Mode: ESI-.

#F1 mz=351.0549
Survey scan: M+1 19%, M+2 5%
93.0358 / 6 = C6H5O-; 117.0342 / 5 = C8H5O-;
121.0295 / 87 = C7H5O2-; 122.0360 / 10;
123.0453 / 13 = C7H7O2-; 133.0293 / 31 = C8H5O2-;
134.0367 / 30; 135.0456 / 17 = C8H7O2-;
149.0578 / 7; 167.0351 / 14 = C8H7O4-;
256.0731 / 14; 269.0457 / 58 = C15H9O5- (loss of CH6O2S);
270.0495 / 93; 271.0508 / 15;
271.0980 / 48 = C16H15O4- (loss of SO3); 272.1029 / 12;
336.0330 / 6; 351.0547 / 100 = precursor
Call: Likely formula C16H16O7S ([M-H]-, ion C16H15O7S-). (p = 0.97). Eluted at 5.8 min. Collision energy 15.

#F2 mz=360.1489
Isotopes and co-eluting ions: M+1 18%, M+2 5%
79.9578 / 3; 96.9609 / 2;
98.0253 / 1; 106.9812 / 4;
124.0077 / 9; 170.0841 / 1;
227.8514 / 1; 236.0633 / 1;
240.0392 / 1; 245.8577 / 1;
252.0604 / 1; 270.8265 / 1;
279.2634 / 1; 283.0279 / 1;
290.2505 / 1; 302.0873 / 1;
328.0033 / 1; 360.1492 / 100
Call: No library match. Formula: undetermined. Eluted at 5.8 min. Collision energy 15.

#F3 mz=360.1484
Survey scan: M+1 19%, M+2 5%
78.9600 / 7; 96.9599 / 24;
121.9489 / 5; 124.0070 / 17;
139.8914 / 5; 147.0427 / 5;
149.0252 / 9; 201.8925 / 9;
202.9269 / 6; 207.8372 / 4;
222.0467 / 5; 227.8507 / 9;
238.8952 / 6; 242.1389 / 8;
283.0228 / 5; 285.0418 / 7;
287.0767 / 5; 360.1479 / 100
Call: Composition C16H26NO6S-; not identified further. This scan alone may not settle the call. Eluted at 6.0 min. Collision energy 15.

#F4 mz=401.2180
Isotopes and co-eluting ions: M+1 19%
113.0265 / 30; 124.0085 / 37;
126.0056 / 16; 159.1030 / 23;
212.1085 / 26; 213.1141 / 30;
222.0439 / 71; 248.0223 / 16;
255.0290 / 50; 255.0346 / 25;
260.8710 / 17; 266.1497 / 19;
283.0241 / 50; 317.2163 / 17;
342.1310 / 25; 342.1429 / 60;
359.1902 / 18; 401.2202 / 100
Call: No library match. Formula: undetermined. Losses from the precursor: C3H9N to 342.1429. Eluted at 6.8 min. Collision energy 15.

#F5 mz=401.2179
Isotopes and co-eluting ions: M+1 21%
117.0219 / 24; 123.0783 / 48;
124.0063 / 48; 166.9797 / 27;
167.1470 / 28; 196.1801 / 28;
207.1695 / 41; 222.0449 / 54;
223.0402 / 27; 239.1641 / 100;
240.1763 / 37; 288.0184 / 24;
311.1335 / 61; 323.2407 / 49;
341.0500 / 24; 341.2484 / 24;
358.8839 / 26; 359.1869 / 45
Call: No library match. Formula: undetermined. Losses from the precursor: C6H10O5 to 239.1641. Eluted at 6.9 min. Collision energy 15.

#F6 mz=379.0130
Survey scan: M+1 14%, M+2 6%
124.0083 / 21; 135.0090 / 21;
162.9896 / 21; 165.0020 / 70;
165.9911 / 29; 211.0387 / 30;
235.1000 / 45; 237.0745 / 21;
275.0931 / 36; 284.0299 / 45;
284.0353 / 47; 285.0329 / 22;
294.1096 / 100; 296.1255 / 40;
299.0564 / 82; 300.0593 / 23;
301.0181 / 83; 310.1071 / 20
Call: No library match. Formula: undetermined. Losses from the precursor: SO3 to 299.0564. Eluted at 7.0 min. Collision energy 15.

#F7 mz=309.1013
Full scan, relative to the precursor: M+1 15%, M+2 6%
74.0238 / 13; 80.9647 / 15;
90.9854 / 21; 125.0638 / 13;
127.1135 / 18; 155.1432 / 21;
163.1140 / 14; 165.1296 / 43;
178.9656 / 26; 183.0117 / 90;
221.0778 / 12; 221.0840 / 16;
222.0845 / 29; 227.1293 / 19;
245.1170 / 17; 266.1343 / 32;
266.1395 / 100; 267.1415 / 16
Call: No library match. Formula: undetermined. Eluted at 7.2 min. Collision energy 15.

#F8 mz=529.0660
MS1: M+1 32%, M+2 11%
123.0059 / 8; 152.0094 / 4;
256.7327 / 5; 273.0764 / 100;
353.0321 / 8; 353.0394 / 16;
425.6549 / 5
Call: Best ion formula, uncertain: C21H21O14S-. (p = 0.58). Eluted at 7.7 min. Collision energy 15.

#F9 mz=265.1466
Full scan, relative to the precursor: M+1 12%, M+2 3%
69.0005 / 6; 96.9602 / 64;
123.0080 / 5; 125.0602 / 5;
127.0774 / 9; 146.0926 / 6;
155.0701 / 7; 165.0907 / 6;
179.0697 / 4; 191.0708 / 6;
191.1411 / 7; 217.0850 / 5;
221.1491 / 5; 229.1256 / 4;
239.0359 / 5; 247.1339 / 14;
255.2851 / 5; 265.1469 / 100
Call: Best ion formula, uncertain: C15H21O4-. This scan alone may not settle the call. Eluted at 7.8 min. Collision energy 15.

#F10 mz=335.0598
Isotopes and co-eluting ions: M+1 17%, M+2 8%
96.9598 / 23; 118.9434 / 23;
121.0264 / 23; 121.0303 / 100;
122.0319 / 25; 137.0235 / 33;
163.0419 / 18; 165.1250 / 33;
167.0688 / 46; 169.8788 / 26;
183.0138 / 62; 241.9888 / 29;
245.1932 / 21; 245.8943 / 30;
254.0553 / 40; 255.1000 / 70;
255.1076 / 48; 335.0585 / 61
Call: Composition C16H15O6S-; not identified further. This scan alone may not settle the call. Some main peaks are unassigned, so the spectrum may be mixed. Eluted at 7.8 min. Collision energy 15.

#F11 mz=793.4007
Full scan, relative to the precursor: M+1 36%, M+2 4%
330.2186 / 31; 344.1549 / 16;
455.3551 / 14 = C30H47O3-; 456.3554 / 17;
456.3635 / 12; 629.3860 / 12;
631.3853 / 100 = C36H55O9-; 632.3899 / 69;
673.3857 / 41 = C34H57O13-; 673.3994 / 77 = C38H57O10-;
674.3840 / 30; 674.4050 / 16;
682.8687 / 13; 690.3920 / 14;
715.6644 / 12; 717.3746 / 13 = C35H57O15- (loss of C6H4);
748.3998 / 20; 793.4086 / 23 = precursor
Call: Best ion formula, uncertain: C41H61O15-. (p = 0.58). Eluted at 8.1 min. Collision energy 15.
Possible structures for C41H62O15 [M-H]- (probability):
- Betavulgaroside IV, CC1(C)CCC2(C(=O)O)CCC3(C)C(=CCC4C5(C)CCC(OC6OC(C(=O)O)C(O)C(OC(OCC(=O)O)C(O)C(=O)O)C6O)C(C)(C)C5CCC43C)C2C1, p=29%
- none of these, p=71%

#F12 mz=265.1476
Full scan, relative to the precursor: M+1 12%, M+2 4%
79.9566 / 7; 96.9600 / 77 = HO4S-;
118.0407 / 10; 157.0307 / 13;
165.1271 / 10 = C11H17O-; 171.8709 / 5;
183.1788 / 5; 198.1107 / 9;
223.1325 / 9; 229.0892 / 7;
240.0440 / 6; 245.0369 / 5;
265.1478 / 100 = precursor
Call: Likely formula C12H26O4S ([M-H]-, ion C12H25O4S-). (p = 0.79). Eluted at 8.2 min. Collision energy 15.
Possible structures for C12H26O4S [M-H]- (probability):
- Dodecyl sulfate, CCCCCCCCCCCCOS(=O)(=O)O, p=21%
- dodecan-5-yl hydrogen sulfate, CCCCCCCC(CCCC)OS(=O)(=O)O, p=7%
- dodecan-4-yl hydrogen sulfate, CCCCCCCCC(CCC)OS(=O)(=O)O, p=6%
- 7-methylundecyl hydrogen sulfate, CCCCC(C)CCCCCCOS(=O)(=O)O, p=4%
- 10-methylundecyl hydrogen sulfate, CC(C)CCCCCCCCCOS(=O)(=O)O, p=3%
- none of these, p=59%

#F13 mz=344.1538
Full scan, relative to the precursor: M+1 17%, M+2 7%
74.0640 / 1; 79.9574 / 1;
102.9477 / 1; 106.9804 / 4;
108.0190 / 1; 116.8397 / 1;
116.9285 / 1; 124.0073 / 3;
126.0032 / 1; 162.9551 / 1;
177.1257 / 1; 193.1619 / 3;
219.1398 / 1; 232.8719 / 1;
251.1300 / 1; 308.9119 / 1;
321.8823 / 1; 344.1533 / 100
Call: Composition C16H26NO5S-; not identified further. This scan alone may not settle the call. Eluted at 8.5 min. Collision energy 15.

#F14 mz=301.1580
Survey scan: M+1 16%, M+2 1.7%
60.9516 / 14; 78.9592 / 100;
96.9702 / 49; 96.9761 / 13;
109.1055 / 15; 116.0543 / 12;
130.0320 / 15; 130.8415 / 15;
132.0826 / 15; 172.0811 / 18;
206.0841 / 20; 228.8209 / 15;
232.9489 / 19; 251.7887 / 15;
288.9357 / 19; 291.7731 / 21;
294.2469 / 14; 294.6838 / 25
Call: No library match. Candidate ion formulas, none certain: C15H26O4P- (19% of fragment height). Eluted at 8.9 min. Collision energy 15.

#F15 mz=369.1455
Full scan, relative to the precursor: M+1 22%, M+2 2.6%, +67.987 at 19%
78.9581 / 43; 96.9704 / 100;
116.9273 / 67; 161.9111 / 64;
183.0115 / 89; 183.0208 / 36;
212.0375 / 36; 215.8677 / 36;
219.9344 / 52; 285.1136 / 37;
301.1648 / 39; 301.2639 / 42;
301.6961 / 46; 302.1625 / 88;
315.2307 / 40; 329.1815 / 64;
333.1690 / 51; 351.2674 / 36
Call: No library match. Formula: undetermined. Losses from the precursor: HCl to 333.1690. Eluted at 8.9 min. Collision energy 15.

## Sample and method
Acquired on: Waters SYNAPT G2-S
